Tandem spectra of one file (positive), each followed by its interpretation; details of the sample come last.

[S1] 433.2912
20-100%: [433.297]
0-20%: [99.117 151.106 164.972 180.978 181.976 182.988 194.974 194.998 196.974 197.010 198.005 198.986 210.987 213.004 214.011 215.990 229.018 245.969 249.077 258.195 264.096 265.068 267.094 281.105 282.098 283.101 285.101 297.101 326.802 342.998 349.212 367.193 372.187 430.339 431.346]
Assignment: By mass alone: 151.106 C5H15N2O3+, 99.117 C7H15+. Eluted at 6.2 min.

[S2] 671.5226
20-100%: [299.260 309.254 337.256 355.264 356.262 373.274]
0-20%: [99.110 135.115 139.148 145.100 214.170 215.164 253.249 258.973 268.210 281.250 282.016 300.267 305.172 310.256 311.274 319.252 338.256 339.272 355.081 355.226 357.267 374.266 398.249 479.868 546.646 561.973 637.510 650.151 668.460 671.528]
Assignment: Likely formula C42H70O6 ([M+H]+, ion C42H71O6+). A better scan would help confirm this. (p = 0.89). Eluted at 6.2 min.
Peak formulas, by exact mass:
  671.528 C42H71O6+ (precursor)
  373.274 C24H37O3+
  355.264 C24H35O2+
  355.226 C23H31O3+
  337.256 C17H37O6+
  311.274 C23H35+
  305.172 C18H25O4+
  215.164 C12H23O3+
  145.100 C11H13+
  139.148 C10H19+

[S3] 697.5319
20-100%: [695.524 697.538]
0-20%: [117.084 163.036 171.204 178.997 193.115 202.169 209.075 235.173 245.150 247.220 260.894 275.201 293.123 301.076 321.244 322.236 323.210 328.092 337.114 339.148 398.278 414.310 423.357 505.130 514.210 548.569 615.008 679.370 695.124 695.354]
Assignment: Tentative composition C42H74NaO6+. This ion alone may not settle the call. Eluted at 6.4 min.

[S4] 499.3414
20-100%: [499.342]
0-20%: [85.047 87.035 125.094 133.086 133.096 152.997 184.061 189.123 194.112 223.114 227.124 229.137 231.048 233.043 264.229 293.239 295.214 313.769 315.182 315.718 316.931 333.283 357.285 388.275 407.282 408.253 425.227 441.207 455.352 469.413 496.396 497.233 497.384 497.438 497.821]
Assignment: Neutral losses: CO2 to 455.352. By mass alone: 133.096 C5H13N2O2+, 133.086 C6H13O3+. Possible markers: 133.086 (polyethylene glycol unit). Eluted at 5.3 min.

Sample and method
Organism: Homo sapiens
MS platform: maXis
Material: feces
Clinical group: healthy
Project: DrugMetabolism
Tags: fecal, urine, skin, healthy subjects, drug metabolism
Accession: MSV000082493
